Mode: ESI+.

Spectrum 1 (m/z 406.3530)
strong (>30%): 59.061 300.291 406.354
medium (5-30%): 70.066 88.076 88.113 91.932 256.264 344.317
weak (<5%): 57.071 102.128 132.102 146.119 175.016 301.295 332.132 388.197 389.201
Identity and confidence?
Composition C22H48NO5+; not identified further. Observed at 139 s.
Peak formulas, by exact mass: 57.071: C4H9+ | 70.066: C4H8N+ | 88.076: C4H10NO+ | 88.113: C5H14N+ | 102.128: C6H16N+ | 132.102: C6H14NO2+ | 146.119: C7H16NO2+ | 256.264: C16H34NO+ | 300.291: C18H38NO2+ | 344.317: C20H42NO3+ | 406.354: precursor

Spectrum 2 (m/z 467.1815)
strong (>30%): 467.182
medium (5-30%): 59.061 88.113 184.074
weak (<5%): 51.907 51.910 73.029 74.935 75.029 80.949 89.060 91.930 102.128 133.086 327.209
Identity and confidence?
By mass alone: 102.128 C6H16N+, 89.060 C4H9O2+, 88.113 C5H14N+, 73.029 C3H5O2+, 59.061 C2H7N2+. Tentative formulas, best first: C25H27N2O7+, score 0.13. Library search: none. Observed at 139 s.

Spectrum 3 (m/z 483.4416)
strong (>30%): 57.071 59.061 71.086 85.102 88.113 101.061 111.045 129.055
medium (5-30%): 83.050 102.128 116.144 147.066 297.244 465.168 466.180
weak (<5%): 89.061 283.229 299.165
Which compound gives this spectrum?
Likely formula C30H58O4 ([M+H]+, ion C30H59O4+). Likely class: Fatty Acyls. A better scan would help confirm this. Observed at 139 s.
Peak formulas, by exact mass: 57.071: C4H9+ | 71.086: C5H11+ | 83.050: C5H7O+ | 85.102: C6H13+ | 101.061: C5H9O2+ | 111.045: C6H7O2+ | 129.055: C6H9O3+ | 147.066: C6H11O4+ | 283.229: C17H31O3+ | 297.244: C18H33O3+

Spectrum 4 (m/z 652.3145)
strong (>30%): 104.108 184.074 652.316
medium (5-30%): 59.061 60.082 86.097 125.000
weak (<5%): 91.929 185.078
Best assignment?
By mass alone: 104.108 C5H14NO+, 86.097 C5H12N+, 60.082 C3H10N+, 59.061 C2H7N2+. No formula scored well. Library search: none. Observed at 139 s.

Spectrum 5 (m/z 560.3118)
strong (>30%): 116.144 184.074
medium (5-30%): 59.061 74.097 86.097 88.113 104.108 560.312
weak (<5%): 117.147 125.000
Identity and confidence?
A weak lead: LPC 18:1, C26H52NO7P, [M+K]+. Observed at 140 s.
Peak formulas, by exact mass: 74.097: C4H12N+ | 86.097: C5H12N+ | 88.113: C5H14N+ | 104.108: C5H14NO+ | 116.144: C7H18N+ | 560.312: precursor

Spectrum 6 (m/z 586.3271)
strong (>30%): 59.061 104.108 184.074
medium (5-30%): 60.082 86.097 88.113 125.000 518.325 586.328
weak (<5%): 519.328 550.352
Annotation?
By mass alone: 104.108 C5H14NO+, 88.113 C5H14N+, 86.097 C5H12N+, 60.082 C3H10N+, 59.061 C2H7N2+. No formula scored well. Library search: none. Observed at 141 s.

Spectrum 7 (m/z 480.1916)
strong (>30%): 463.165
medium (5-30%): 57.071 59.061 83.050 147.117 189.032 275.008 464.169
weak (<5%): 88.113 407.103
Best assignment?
Tentative composition C20H36NO8P2+. Observed at 142 s.
Structure candidates for C20H32O8P2 [M+NH4]+, most likely first: COP1(=O)OCC2(CO1)COP(=O)(Oc1ccc(C(C)(C)C)cc1C(C)(C)C)OC2 (in silico): 0.11 | something else: 0.89
Peak formulas, by exact mass: 57.071: C4H9+ | 83.050: C5H7O+ | 147.117: C11H15+ | 189.032: C7H10O4P+ | 275.008: C6H13O8P2+ | 407.103: C16H25O8P2+ | 463.165: C20H33O8P2+

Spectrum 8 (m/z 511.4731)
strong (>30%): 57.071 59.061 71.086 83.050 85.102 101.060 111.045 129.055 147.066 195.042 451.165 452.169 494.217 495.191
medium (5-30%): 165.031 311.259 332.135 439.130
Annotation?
Tentative composition C32H63O4+. Much of the strong signal is not assigned to this ion. Observed at 143 s.

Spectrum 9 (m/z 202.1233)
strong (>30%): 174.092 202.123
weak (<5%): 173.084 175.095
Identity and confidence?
Tentatively 6-ethoxy-2,4-dimethylquinoline, CCOc1ccc2nc(C)cc(C)c2c1 (C13H15NO, [M+H]+). Observed at 147 s.
Structure candidates for C13H15NO [M+H]+, most likely first: 6-ethoxy-2,4-dimethylquinoline, CCOc1ccc2nc(C)cc(C)c2c1: 0.67 | something else: 0.33
Peak formulas, by exact mass: 174.092: C11H12NO+ | 202.123: precursor

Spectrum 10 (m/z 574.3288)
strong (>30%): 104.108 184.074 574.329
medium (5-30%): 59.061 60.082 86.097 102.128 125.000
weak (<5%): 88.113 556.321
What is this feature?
Tentative composition C26H54ClNO8P+. A better scan would help confirm this. Observed at 147 s.
Structure candidates for C26H54ClNO8P [M]+, most likely first: CCCCCCCCC(O)C(Cl)CCCCCCCC(=O)OC(CO)CO[P+]([O-])(O)OCC[N+](C)(C)C: 0.12 | something else: 0.88
Peak formulas, by exact mass: 60.082: C3H10N+ | 86.097: C5H12N+ | 88.113: C5H14N+ | 102.128: C6H16N+ | 104.108: C5H14NO+ | 574.329: precursor

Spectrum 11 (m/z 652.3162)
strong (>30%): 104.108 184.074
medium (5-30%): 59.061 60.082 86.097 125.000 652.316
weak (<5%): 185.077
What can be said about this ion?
By mass alone: 104.108 C5H14NO+, 86.097 C5H12N+, 60.082 C3H10N+, 59.061 C2H7N2+. No formula scored well. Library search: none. Observed at 148 s.

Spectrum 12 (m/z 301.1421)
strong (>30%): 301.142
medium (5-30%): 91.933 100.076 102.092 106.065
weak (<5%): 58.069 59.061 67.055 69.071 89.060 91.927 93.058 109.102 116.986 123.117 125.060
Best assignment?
By mass alone: 109.102 C8H13+, 89.060 C4H9O2+, 69.071 C5H9+, 67.055 C5H7+, 59.061 C2H7N2+. No formula scored well. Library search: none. Observed at 148 s.

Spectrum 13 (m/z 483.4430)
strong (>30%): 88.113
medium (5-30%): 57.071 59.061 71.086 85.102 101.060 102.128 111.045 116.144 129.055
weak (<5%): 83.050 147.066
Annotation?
Tentative composition C30H59O4+. A better scan would help confirm this. Much of the strong signal is not assigned to this ion. Observed at 149 s.

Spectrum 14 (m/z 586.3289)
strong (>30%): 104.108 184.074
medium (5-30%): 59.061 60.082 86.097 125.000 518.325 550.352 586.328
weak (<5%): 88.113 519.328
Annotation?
By mass alone: 104.108 C5H14NO+, 86.097 C5H12N+, 60.082 C3H10N+, 59.061 C2H7N2+. Tentative formulas, best first: C35H44N3O5+, score 0.24. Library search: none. Observed at 151 s.

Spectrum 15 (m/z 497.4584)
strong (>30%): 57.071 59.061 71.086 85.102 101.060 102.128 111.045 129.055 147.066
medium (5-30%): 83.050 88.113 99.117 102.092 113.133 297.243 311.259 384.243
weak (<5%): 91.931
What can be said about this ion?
Composition C31H61O4+; not identified further. Observed at 151 s.
Peak formulas, by exact mass: 57.071: C4H9+ | 71.086: C5H11+ | 83.050: C5H7O+ | 85.102: C6H13+ | 99.117: C7H15+ | 101.060: C5H9O2+ | 111.045: C6H7O2+ | 113.133: C8H17+ | 129.055: C6H9O3+ | 147.066: C6H11O4+ | 297.243: C18H33O3+ | 311.259: C19H35O3+

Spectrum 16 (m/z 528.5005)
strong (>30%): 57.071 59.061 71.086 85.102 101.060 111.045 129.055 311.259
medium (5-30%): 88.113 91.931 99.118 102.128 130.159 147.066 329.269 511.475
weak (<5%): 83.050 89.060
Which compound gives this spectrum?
Composition C32H66NO4+; not identified further. Likely class: Fatty Acyls. Observed at 152 s.
Peak formulas, by exact mass: 57.071: C4H9+ | 71.086: C5H11+ | 83.050: C5H7O+ | 85.102: C6H13+ | 99.118: C7H15+ | 101.060: C5H9O2+ | 111.045: C6H7O2+ | 129.055: C6H9O3+ | 147.066: C6H11O4+ | 329.269: C19H37O4+ | 511.475: C32H63O4+

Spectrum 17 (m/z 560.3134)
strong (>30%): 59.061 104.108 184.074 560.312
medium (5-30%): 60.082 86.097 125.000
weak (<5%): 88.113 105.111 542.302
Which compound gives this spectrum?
By mass alone: 104.108 C5H14NO+, 86.097 C5H12N+, 60.082 C3H10N+, 59.061 C2H7N2+. Tentative formulas, best first: C33H42N3O5+, score 0.21. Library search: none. Observed at 153 s.

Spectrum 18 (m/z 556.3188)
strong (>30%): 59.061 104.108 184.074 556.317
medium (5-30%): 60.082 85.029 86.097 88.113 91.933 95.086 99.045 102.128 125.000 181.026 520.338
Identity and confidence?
By mass alone: 104.108 C5H14NO+, 102.128 C6H16N+, 95.086 C7H11+, 88.113 C5H14N+, 86.097 C5H12N+, 85.029 C4H5O2+, 60.082 C3H10N+, 59.061 C2H7N2+. No formula scored well. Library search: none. Observed at 154 s.

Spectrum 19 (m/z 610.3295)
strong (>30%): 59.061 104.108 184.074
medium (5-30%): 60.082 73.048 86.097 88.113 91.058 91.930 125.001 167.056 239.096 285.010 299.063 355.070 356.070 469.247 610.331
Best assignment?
By mass alone: 104.108 C5H14NO+, 88.113 C5H14N+, 86.097 C5H12N+, 60.082 C3H10N+, 59.061 C2H7N2+. No formula scored well. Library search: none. Observed at 155 s.

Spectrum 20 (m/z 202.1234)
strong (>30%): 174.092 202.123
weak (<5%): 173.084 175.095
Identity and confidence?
Tentatively 6-ethoxy-2,4-dimethylquinoline, CCOc1ccc2nc(C)cc(C)c2c1 (C13H15NO, [M+H]+). Observed at 156 s.
Structure candidates for C13H15NO [M+H]+, most likely first: 6-ethoxy-2,4-dimethylquinoline, CCOc1ccc2nc(C)cc(C)c2c1: 0.66 | something else: 0.34
Peak formulas, by exact mass: 174.092: C11H12NO+ | 202.123: precursor

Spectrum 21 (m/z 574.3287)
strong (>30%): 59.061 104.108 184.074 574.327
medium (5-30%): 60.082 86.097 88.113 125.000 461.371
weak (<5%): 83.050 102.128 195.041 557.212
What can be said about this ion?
Tentative composition C26H54ClNO8P+. A better scan would help confirm this. Observed at 156 s.
Structure candidates for C26H54ClNO8P [M]+, most likely first: CCCCCCCCC(O)C(Cl)CCCCCCCC(=O)OC(CO)CO[P+]([O-])(O)OCC[N+](C)(C)C: 0.12 | something else: 0.88
Peak formulas, by exact mass: 60.082: C3H10N+ | 83.050: C5H7O+ | 86.097: C5H12N+ | 88.113: C5H14N+ | 102.128: C6H16N+ | 104.108: C5H14NO+ | 195.041: C6H12O5P+ | 574.327: precursor

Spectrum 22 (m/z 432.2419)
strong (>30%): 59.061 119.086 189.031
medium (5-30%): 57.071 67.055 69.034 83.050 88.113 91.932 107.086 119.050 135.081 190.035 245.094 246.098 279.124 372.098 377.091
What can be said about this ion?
By mass alone: 119.086 C9H11+, 107.086 C8H11+, 88.113 C5H14N+, 67.055 C5H7+, 59.061 C2H7N2+, 57.071 C4H9+. No formula scored well. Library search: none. Observed at 156 s.

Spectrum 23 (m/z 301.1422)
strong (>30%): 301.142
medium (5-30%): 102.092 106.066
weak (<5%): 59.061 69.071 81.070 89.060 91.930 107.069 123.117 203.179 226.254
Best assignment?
By mass alone: 106.066 C7H8N+, 89.060 C4H9O2+, 81.070 C6H9+, 69.071 C5H9+, 59.061 C2H7N2+. Tentative formulas, best first: C14H17N6O2+, score 0.10. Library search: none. Observed at 157 s.

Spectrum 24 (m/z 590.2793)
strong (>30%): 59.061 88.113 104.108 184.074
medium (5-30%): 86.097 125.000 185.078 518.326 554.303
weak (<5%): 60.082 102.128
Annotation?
Tentative formulas, best first: C32H45KN3O3S+, score 0.63. The first would be C32H45N3O3S as [M+K]+. Under C32H45KN3O3S+: fragments: 104.108 C5H14NO+, 102.128 C6H16N+, 88.113 C5H14N+, 86.097 C5H12N+, 60.082 C3H10N+, 59.061 C2H7N2+. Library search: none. Observed at 158 s.

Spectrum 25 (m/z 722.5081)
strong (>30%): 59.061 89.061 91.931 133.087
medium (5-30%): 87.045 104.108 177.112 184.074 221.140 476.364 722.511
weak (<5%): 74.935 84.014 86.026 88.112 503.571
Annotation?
Likely formula C37H68O12 ([M+NH4]+, ion C37H72NO12+). A better scan would help confirm this. Observed at 159 s.
Structure candidates for C37H68O12 [M+NH4]+, most likely first: CCCCCCCCCc1ccc(OCCOCCOCCOCCOCCOCCOCCOCCOCCOCCOCCO)cc1: 0.36 | something else: 0.64
Peak formulas, by exact mass: 87.045: C4H7O2+ | 89.061: C4H9O2+ | 133.087: C6H13O3+ | 177.112: C8H17O4+ | 221.140: C10H21O5+ | 476.364: C25H50NO7+ | 722.511: precursor

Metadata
Species: Homo sapiens
Mass spectrometer: Q-Exactive
Preparation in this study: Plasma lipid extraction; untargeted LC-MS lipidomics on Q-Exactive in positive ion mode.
Method: positive mode LC-MS, Q-Exactive
Clinical group: normal control
Material: plasma
Dataset: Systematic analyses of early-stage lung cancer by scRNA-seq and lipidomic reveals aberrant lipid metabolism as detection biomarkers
